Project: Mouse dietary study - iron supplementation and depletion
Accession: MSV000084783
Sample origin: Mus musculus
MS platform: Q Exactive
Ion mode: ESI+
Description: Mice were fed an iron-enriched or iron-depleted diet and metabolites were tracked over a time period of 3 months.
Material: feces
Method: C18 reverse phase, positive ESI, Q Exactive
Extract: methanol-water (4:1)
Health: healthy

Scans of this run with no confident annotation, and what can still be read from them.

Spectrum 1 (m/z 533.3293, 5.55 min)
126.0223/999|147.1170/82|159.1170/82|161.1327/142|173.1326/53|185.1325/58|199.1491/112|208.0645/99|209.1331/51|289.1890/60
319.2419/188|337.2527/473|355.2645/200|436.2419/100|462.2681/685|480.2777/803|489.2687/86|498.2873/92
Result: Main product ions: 480.2777 C26H42NO5S+, 462.2681 C26H40NO4S+, 355.2645 C24H35O2+, 199.1491 C15H19+, 161.1327 C12H17+, 126.0223 C2H8NO3S+. Tentatively taurohyocholic acid, CC(CCC(=O)NCCS(=O)(=O)O)C1CCC2C3C(O)C(O)C4CC(O)CCC4(C)C3CCC12C (C26H45NO7S, [M+NH4]+). Likely class: Steroids and steroid derivatives.
Candidates for C26H45NO7S [M+NH4]+, with the chance of each: taurohyocholic acid, CC(CCC(=O)NCCS(=O)(=O)O)C1CCC2C3C(O)C(O)C4CC(O)CCC4(C)C3CCC12C, p=0.66; CC(CCC(=O)NCCS(=O)(=O)O)C1CCC2C3(O)CCC4CC(O)CCC4(C)C3CC(O)C12C, p=0.05; not listed, p=0.29

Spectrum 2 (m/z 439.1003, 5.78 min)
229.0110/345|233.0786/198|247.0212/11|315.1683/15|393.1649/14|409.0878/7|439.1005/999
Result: Assigned ions: 233.0786 C11H14NaO4+, 229.0110 C10H6NaO5+. [M+Na]+ of C21H20O9; a weak lead is Cleomiscosin C, COc1cc(C2Oc3c(OC)cc4ccc(=O)oc4c3OC2CO)cc(OC)c1O or something close to it. Likely class: Coumarinolignans.
Candidates for C21H20O9 [M+Na]+, with the chance of each: Cleomiscosin C, COc1cc(C2Oc3c(OC)cc4ccc(=O)oc4c3OC2CO)cc(OC)c1O, p=0.18; Aleuritin, COc1cc(C2Oc3c(OC)cc4oc(=O)ccc4c3OC2CO)cc(OC)c1O, p=0.12; Clemiscosin D, COc1cc(C2Oc3c(c(OC)cc4ccc(=O)oc34)OC2CO)cc(OC)c1O, p=0.06; not listed, p=0.64

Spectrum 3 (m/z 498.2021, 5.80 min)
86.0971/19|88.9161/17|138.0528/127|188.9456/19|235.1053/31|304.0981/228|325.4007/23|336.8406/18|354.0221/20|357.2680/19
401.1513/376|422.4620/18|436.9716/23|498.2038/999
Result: Peaks explained: 401.1513 C19H26N2NaO4S+, 138.0528 C5H9NNaO2+. Tentative composition C24H33N3NaO5S+.

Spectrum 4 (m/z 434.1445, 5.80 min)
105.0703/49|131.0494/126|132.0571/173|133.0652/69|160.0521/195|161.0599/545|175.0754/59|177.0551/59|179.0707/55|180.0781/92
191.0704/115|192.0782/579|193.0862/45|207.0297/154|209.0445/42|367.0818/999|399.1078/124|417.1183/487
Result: Losses from the precursor: NH3 to 417.1183, H2O + NH3 to 399.1078. Fragment formulas: 417.1183 C21H21O9+, 399.1078 C21H19O8+, 367.0818 C20H15O7+, 207.0297 C10H7O5+, 161.0599 C10H9O2+, 131.0494 C9H7O+. [M+NH4]+ of C21H20O9; a weak lead is Cleomiscosin C, COc1cc(C2Oc3c(OC)cc4ccc(=O)oc4c3OC2CO)cc(OC)c1O or something close to it. Likely class: Coumarinolignans.
Candidates for C21H20O9 [M+NH4]+, with the chance of each: Cleomiscosin C, COc1cc(C2Oc3c(OC)cc4ccc(=O)oc4c3OC2CO)cc(OC)c1O, p=0.12; not listed, p=0.88

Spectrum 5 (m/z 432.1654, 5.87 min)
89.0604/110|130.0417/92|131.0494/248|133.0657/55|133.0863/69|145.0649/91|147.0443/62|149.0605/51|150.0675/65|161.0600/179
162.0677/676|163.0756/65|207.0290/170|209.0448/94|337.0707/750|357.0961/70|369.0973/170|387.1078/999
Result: Losses from the precursor: C2H7N to 387.1078. Composition C22H26NO8+; not identified further. This scan alone may not settle the call.

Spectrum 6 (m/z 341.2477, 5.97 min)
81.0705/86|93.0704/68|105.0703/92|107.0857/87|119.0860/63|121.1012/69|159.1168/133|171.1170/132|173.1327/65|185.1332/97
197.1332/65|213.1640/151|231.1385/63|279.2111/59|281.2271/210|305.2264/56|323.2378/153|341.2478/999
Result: Losses from the precursor: H2O to 323.2378, 2 H2O to 305.2264, C2H4O2 to 281.2271. By mass alone: 171.1170 C13H15+, 159.1168 C12H15+, 107.0857 C8H11+, 105.0703 C8H9+, 81.0705 C6H9+.

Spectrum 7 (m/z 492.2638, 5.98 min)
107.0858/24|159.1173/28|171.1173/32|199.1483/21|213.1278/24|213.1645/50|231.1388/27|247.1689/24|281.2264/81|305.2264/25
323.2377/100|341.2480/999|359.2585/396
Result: Peaks explained: 281.2264 C21H29+, 213.1645 C16H21+. C23H42NO8S+; most likely C23H38O8S as [M+NH4]+. No structure assigned.

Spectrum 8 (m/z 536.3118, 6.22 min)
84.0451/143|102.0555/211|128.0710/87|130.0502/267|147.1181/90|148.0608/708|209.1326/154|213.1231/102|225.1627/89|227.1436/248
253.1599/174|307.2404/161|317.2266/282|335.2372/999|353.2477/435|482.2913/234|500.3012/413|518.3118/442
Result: By mass alone: 130.0502 C5H8NO3+, 128.0710 C6H10NO2+, 102.0555 C4H8NO2+, 84.0451 C4H6NO+.

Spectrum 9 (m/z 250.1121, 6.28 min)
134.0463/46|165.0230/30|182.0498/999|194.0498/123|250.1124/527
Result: Losses from the precursor: C4H8 to 194.0498, C5H8 to 182.0498. Fragments: 194.0498 C7H8N5S+, 182.0498 C6H8N5S+, 134.0463 C5H4N5+. Tentatively N-(3-methylbut-2-enyl)-2-methylsulfanyl-7H-purin-6-amine, CSc1nc(NCC=C(C)C)c2[nH]cnc2n1 (C11H15N5S, [M+H]+).
Candidates for C11H15N5S [M+H]+, with the chance of each: N-(3-methylbut-2-enyl)-2-methylsulfanyl-7H-purin-6-amine, CSc1nc(NCC=C(C)C)c2[nH]cnc2n1, p=0.61; not listed, p=0.39

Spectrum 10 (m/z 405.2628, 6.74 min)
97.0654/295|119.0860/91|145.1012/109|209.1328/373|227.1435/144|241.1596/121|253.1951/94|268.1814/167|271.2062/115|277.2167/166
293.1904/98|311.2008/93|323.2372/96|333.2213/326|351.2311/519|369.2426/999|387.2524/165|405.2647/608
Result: Losses from the precursor: H2O to 387.2524, 2 H2O to 369.2426, 3 H2O to 351.2311. Main product ions: 369.2426 C24H33O3+, 351.2311 C24H31O2+, 333.2213 C24H29O+, 277.2167 C18H29O2+, 209.1328 C16H17+, 97.0654 C6H9O+. [M+H]+ of C24H36O5; a weak lead is 7alpha,12alpha-dihydroxy-3-oxochol-4-en-24-oate, CC(CCC(=O)O)C1CCC2C3C(O)CC4=CC(=O)CCC4(C)C3CC(O)C12C or something close to it. Likely class: Steroids and steroid derivatives.
Candidates for C24H36O5 [M+H]+, with the chance of each: 7alpha,12alpha-dihydroxy-3-oxochol-4-en-24-oate, CC(CCC(=O)O)C1CCC2C3C(O)CC4=CC(=O)CCC4(C)C3CC(O)C12C, p=0.36; 3alpha,12alpha-Dihydroxy-6-oxo-5beta-chol-7-en-24-oic Acid, CC(CCC(=O)O)C1CCC2C3=CC(=O)C4CC(O)CCC4(C)C3CC(O)C21C, p=0.12; not listed, p=0.52

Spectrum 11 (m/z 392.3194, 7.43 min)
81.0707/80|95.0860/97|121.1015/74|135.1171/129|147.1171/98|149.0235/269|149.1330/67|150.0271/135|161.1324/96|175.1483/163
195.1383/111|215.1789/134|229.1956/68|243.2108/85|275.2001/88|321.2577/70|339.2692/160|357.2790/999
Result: By mass alone: 161.1324 C12H17+, 147.1171 C11H15+, 135.1171 C10H15+, 95.0860 C7H11+, 81.0707 C6H9+.

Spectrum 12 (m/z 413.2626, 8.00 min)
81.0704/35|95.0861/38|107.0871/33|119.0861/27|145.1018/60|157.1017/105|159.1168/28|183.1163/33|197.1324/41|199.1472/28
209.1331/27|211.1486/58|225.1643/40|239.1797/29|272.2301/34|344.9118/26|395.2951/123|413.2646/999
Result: By mass alone: 159.1168 C12H15+, 157.1017 C12H13+, 145.1018 C11H13+, 95.0861 C7H11+, 81.0704 C6H9+.

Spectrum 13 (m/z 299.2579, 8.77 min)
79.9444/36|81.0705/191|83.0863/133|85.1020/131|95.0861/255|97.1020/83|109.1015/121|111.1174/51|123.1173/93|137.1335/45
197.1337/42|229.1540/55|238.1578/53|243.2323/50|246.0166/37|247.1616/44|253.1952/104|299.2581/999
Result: Fragment formulas: 95.0861 C7H11+, 85.1020 C6H13+, 83.0863 C6H11+, 81.0705 C6H9+. A weak lead: MG 15:0, C18H36O4, [M+H-H2O]+.

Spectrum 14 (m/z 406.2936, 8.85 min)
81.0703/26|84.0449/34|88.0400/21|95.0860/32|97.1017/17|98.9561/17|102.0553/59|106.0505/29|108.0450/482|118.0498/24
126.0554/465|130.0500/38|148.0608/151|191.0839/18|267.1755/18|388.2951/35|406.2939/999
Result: Main product ions: 148.0608 C5H10NO4+, 126.0554 C6H8NO2+, 108.0450 C6H6NO+. C24H40NO4+; most likely C24H39NO4 as [M+H]+. No structure assigned.

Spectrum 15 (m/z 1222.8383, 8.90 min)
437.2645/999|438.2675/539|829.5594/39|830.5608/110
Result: Tentative composition C61H112N11O14+.
Candidates, with the chance of each: Trichopolyn V, CCCCCCCC(O)C(C)C(=O)N1CCCC1C(=O)NC(CC(C)CC(O)CC(=O)CC)C(=O)NC(C)C(=O)NC(C)(C)C(=O)NC(C)(C)C(=O)NC(C(=O)NC(C)C(=O)NC(C)(C)C(=O)NC(C)(C)C(=O)NC(C)CN(C)CCO)C(C)CC as [M+H]+, p=0.11; CCC1NC(=O)C(CCC(=O)OC)C(O)N(C)C(=O)C(C(C)C)N(C)C(=O)C(CC(C)C)N(C)C(=O)C(CC(C)C)N(C)C(=O)CNC(=O)C(C)NC(=O)C(CC(C)C)N(C)C(=O)C(C(C)C)NC(=O)C(CC(C)C)N(C)C(=O)C(C)C(C)C1=O as [M+NH4]+, p=0.05; not listed, p=0.84

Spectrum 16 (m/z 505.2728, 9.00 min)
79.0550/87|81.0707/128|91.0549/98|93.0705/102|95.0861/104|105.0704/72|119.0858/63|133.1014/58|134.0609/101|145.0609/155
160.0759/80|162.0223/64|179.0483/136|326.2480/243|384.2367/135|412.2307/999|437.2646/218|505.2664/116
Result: By mass alone: 145.0609 C5H9N2O3+, 95.0861 C7H11+, 93.0705 C7H9+, 91.0549 C7H7+, 81.0707 C6H9+. Candidate ion formulas, none certain: C27H41N2O5S+, score 0.44.

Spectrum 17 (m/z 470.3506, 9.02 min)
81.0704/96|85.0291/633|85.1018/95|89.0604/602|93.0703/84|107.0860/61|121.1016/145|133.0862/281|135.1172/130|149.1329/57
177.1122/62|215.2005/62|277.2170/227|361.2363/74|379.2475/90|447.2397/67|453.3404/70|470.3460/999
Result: By mass alone: 135.1172 C10H15+, 133.0862 C6H13O3+, 121.1016 C9H13+, 89.0604 C4H9O2+, 85.0291 C4H5O2+.

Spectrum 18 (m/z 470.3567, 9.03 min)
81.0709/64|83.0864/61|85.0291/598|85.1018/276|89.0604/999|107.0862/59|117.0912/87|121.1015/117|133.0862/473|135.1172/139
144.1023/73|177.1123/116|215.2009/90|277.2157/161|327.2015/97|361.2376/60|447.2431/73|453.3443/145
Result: By mass alone: 135.1172 C10H15+, 133.0862 C6H13O3+, 89.0604 C4H9O2+, 85.1018 C6H13+, 85.0291 C4H5O2+.

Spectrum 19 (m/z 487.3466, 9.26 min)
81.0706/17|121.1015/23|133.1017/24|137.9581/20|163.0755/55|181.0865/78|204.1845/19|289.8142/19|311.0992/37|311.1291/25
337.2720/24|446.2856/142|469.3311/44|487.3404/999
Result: By mass alone: 133.1017 C10H13+, 121.1015 C9H13+, 81.0706 C6H9+.

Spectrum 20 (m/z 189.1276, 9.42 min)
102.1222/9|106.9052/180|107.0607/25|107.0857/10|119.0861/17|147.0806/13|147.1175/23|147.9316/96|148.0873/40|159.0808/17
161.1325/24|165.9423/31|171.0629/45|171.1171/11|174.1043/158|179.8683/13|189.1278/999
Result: Losses from the precursor: CO to 161.1325, C2H2O to 147.1175. Tentative composition C13H17O+. The call may need more than this one scan.

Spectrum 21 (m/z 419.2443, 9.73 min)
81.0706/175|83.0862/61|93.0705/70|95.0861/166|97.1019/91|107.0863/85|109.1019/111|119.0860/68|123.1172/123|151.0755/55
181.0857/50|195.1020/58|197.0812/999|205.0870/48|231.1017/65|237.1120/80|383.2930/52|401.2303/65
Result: Fragment formulas: 197.0812 C10H13O4+, 81.0706 C6H9+. C24H35O6+; most likely C24H34O6 as [M+H]+. No structure assigned. Likely class: Prenol lipids.
Candidates for C24H34O6 [M+H]+, with the chance of each: COC1=C(OC)C(=O)C(CC=C(C)CCC=C(C)CCCC(C)C(=O)O)=C(C)C1=O (in silico), p=0.11; not listed, p=0.89

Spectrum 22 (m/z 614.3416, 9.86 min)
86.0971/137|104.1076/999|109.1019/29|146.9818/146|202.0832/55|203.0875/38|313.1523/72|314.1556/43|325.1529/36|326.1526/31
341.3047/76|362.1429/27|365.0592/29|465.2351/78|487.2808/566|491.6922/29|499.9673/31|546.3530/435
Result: By mass alone: 104.1076 C5H14NO+, 86.0971 C5H12N+.

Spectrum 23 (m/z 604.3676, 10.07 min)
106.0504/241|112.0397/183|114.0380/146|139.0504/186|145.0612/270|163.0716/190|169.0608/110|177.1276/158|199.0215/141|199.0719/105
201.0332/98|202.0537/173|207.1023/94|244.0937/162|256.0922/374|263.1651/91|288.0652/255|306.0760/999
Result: By mass alone: 169.0608 C7H9N2O3+, 145.0612 C5H9N2O3+, 139.0504 C6H7N2O2+, 112.0397 C5H6NO2+, 106.0504 C3H8NO3+.

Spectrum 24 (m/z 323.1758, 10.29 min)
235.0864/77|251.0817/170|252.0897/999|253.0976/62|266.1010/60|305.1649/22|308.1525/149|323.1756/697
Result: [M+H]+ of C20H22N2O2; a weak lead is 1-(methylamino)-4-(pentylamino)anthracene-9,10-dione, CCCCCNc1ccc(NC)c2c1C(=O)c1ccccc1C2=O or something close to it. Likely class: Anthracenes.
Candidates for C20H22N2O2 [M+H]+, with the chance of each: 1-(methylamino)-4-(pentylamino)anthracene-9,10-dione, CCCCCNc1ccc(NC)c2c1C(=O)c1ccccc1C2=O, p=0.13; not listed, p=0.87

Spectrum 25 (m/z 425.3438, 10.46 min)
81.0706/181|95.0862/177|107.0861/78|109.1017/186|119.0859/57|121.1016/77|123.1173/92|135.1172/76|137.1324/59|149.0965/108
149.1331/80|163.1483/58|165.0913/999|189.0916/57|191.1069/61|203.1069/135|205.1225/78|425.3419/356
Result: Fragments: 203.1069 C13H15O2+, 165.0913 C10H13O2+, 149.0965 C10H13O+, 109.1017 C8H13+, 95.0862 C7H11+, 81.0706 C6H9+. [M+H]+ of C29H44O2; a weak lead is alpha-Tocotrienol, CC(C)=CCCC(C)=CCCC(C)=CCCC1(C)CCc2c(C)c(O)c(C)c(C)c2O1 or something close to it. Likely class: Prenol lipids.
Candidates for C29H44O2 [M+H]+, with the chance of each: alpha-Tocotrienol, CC(C)=CCCC(C)=CCCC(C)=CCCC1(C)CCc2c(C)c(O)c(C)c(C)c2O1, p=0.38; C=CC(=C(C)CCC=C(C)CCCC(C)C)C1(C)CCc2c(C)c(O)c(C)c(C)c2O1, p=0.03; not listed, p=0.59
